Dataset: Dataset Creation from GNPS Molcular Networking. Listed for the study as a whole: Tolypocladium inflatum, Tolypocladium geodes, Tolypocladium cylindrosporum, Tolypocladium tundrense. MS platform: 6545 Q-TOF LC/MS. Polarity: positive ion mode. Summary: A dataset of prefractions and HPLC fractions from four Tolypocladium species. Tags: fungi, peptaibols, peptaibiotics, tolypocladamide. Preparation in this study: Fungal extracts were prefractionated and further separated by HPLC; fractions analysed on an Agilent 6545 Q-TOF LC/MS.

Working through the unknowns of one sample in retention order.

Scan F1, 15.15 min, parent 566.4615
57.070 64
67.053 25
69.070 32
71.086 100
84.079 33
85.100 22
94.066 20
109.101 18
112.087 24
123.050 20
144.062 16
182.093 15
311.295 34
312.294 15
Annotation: Tentatively CCCCCCCCCCCCCCCCCC(=O)OCCOCCOCCOCCOCCOCCO or a related isomer (C30H60O8, [M+NH4]+). Class: Fatty Acyls. A better scan would help confirm this.
Chance of each structure for C30H60O8 [M+NH4]+: 0.66 CCCCCCCCCCCCCCCCCC(=O)OCCOCCOCCOCCOCCOCCO; 0.34 other

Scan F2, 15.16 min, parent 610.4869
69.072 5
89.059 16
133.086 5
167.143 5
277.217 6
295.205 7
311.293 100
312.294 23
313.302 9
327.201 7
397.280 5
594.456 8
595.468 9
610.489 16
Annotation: Tentatively CCCCCCCCCCCCCCCCCC(=O)OCCOCCOCCOCCOCCOCCOCCO or a related isomer (C32H64O9, [M+NH4]+). Class: Fatty Acyls.
Chance of each structure for C32H64O9 [M+NH4]+: 0.54 CCCCCCCCCCCCCCCCCC(=O)OCCOCCOCCOCCOCCOCCOCCO; 0.46 other

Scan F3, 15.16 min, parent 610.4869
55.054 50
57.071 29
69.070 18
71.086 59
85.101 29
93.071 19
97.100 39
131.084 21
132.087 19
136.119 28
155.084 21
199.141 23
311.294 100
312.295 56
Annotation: Tentatively CCCCCCCCCCCCCCCCCC(=O)OCCOCCOCCOCCOCCOCCOCCO or a related isomer (C32H64O9, [M+NH4]+). Class: Fatty Acyls. A better scan would help confirm this.
Chance of each structure for C32H64O9 [M+NH4]+: 0.53 CCCCCCCCCCCCCCCCCC(=O)OCCOCCOCCOCCOCCOCCOCCO; 0.47 other

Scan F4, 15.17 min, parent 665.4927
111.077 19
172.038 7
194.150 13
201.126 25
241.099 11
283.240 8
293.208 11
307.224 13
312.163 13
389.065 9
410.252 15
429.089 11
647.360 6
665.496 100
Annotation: Formula: undetermined. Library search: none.

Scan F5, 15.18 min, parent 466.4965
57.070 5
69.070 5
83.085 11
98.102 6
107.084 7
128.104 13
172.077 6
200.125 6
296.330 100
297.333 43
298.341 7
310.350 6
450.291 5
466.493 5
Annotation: Tentative composition C31H64NO+. A better scan would help confirm this.

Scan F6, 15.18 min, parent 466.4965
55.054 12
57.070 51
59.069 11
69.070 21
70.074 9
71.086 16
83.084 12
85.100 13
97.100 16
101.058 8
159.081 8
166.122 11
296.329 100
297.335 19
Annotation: Tentative composition C31H64NO+. A better scan would help confirm this.

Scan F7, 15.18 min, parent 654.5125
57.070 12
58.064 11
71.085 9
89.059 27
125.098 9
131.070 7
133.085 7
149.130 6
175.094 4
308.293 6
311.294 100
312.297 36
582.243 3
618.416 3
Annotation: Peaks explained: 311.294 C20H39O2+, 131.070 C6H11O3+, 71.085 C5H11+, 57.070 C4H9+. [M+NH4]+ of C34H68O10; probably CCCCCCCCCCCCCCCCCC(=O)OCCOCCOCCOCCOCCOCCOCCOCCO or a near isomer. Class: Fatty Acyls.
Chance of each structure for C34H68O10 [M+NH4]+: 0.71 CCCCCCCCCCCCCCCCCC(=O)OCCOCCOCCOCCOCCOCCOCCOCCO; 0.29 other

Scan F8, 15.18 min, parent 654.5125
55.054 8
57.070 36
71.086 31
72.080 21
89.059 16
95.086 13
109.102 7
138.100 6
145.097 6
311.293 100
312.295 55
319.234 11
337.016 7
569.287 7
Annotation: Tentative composition C34H72NO10+.

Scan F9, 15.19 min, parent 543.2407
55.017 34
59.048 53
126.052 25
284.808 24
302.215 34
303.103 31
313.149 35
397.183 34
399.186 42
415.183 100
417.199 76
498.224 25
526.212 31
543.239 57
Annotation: Losses from the precursor: NH3 to 526.212, C6H10O4 to 397.183. Low-mass fragments fit 59.048 C3H7O+. Formula: undetermined. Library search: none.

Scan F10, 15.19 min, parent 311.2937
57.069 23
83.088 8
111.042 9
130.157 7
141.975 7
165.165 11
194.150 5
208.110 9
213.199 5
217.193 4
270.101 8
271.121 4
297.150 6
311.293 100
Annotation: Composition C20H39O2+; not identified further. Possibly formed in the source.

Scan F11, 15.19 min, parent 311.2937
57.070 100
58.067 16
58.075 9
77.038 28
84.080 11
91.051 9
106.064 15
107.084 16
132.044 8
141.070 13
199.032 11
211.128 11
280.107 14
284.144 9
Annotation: Low-mass fragments fit 84.080 C5H10N+, 77.038 C6H5+, 57.070 C4H9+. Formula: undetermined. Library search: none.

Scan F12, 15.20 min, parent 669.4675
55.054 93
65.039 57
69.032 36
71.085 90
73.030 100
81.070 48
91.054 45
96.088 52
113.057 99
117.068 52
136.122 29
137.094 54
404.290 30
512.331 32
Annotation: Low-mass fragments fit 91.054 C7H7+, 81.070 C6H9+, 71.085 C5H11+, 65.039 C5H5+, 55.054 C4H7+. Formula: undetermined. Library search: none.

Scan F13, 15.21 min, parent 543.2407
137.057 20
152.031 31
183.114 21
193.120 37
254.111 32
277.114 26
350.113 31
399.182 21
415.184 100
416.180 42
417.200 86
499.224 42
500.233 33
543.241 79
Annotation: Losses from the precursor: HNCO to 500.233. Formula: undetermined. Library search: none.

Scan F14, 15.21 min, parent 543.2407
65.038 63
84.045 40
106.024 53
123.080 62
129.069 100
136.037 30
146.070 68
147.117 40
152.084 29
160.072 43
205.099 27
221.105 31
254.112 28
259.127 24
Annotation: Low-mass fragments fit 147.117 C11H15+, 129.069 C10H9+, 84.045 C4H6NO+, 65.038 C5H5+. Formula: undetermined. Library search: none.

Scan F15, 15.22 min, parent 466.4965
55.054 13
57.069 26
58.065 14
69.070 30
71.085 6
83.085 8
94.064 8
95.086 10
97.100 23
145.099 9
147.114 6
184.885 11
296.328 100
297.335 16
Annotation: Tentative composition C31H64NO+. A better scan would help confirm this.

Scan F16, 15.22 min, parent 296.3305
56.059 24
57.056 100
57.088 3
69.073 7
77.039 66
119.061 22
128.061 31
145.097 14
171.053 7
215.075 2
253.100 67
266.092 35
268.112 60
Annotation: Tentative composition C20H42N+. A better scan would help confirm this. Much of the strong signal is not assigned to this ion.

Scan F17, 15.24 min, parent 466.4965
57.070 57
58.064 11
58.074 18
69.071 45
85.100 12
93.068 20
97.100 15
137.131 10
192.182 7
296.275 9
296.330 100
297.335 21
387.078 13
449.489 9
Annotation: Tentative composition C31H64NO+.

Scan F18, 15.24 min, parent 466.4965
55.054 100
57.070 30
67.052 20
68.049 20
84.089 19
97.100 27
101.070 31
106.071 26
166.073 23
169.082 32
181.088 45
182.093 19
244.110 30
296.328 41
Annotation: Tentative composition C31H64NO+. A better scan would help confirm this.

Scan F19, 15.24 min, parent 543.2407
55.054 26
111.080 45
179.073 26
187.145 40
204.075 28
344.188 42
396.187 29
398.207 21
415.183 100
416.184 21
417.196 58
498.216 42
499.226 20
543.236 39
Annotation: Low-mass fragments fit 55.054 C4H7+. Formula: undetermined. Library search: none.

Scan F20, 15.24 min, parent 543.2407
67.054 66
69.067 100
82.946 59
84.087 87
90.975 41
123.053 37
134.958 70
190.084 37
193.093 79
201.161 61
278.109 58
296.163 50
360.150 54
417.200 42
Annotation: Low-mass fragments fit 67.054 C5H7+. Formula: undetermined. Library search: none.

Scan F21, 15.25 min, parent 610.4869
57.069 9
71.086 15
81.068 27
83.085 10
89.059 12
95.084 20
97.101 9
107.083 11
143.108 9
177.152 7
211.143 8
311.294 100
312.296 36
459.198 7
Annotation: Tentatively CCCCCCCCCCCCCCCCCC(=O)OCCOCCOCCOCCOCCOCCOCCO or a related isomer (C32H64O9, [M+NH4]+). Class: Fatty Acyls. A better scan would help confirm this.
Chance of each structure for C32H64O9 [M+NH4]+: 0.52 CCCCCCCCCCCCCCCCCC(=O)OCCOCCOCCOCCOCCOCCOCCO; 0.48 other

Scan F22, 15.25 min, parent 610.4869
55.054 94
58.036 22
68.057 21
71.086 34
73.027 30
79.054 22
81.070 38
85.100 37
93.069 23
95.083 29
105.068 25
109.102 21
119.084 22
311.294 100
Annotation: Tentatively CCCCCCCCCCCCCCCCCC(=O)OCCOCCOCCOCCOCCOCCOCCO or a related isomer (C32H64O9, [M+NH4]+). Class: Fatty Acyls. A better scan would help confirm this.
Chance of each structure for C32H64O9 [M+NH4]+: 0.52 CCCCCCCCCCCCCCCCCC(=O)OCCOCCOCCOCCOCCOCCOCCO; 0.48 other

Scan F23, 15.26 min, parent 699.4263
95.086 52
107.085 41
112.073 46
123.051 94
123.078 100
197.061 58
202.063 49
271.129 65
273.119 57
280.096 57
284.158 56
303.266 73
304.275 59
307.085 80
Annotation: Low-mass fragments fit 107.085 C8H11+, 95.086 C7H11+. Formula: undetermined. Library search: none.

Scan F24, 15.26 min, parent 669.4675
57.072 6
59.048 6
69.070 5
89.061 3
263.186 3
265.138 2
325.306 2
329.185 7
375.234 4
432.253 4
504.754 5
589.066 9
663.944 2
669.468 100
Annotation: Low-mass fragments fit 69.070 C5H9+, 59.048 C3H7O+. Formula: undetermined. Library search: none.

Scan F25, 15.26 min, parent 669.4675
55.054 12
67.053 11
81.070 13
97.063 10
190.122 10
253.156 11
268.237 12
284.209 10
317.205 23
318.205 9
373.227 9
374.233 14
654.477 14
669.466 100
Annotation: Low-mass fragments fit 81.070 C6H9+, 55.054 C4H7+. Formula: undetermined. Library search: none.

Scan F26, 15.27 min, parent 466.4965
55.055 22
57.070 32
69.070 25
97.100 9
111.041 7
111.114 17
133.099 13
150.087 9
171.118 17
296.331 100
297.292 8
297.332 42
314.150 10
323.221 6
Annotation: Tentative composition C31H64NO+.

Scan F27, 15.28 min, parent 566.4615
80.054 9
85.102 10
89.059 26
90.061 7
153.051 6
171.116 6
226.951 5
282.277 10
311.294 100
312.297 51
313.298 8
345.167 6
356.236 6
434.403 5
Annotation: Tentative composition C30H64NO8+. A better scan would help confirm this.

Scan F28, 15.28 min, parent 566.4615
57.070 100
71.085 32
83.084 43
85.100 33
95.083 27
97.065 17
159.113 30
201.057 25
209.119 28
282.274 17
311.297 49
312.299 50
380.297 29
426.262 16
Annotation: Tentative composition C30H64NO8+. A better scan would help confirm this.

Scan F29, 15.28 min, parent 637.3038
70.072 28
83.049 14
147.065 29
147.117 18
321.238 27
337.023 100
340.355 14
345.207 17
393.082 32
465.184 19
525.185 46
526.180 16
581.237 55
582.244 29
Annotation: Peaks explained: 581.237 C19H38N6NaO13+, 147.117 C11H15+, 83.049 C5H7O+. Tentative composition C23H46N6NaO13+.
Chance of each structure for C23H46N6O13 [M+Na]+: 0.15 Neomycin, NCC1OC(OC2C(CO)OC(OC3C(O)C(N)CC(N)C3OC3OC(CN)C(O)C(O)C3N)C2O)C(N)C(O)C1O; 0.85 other
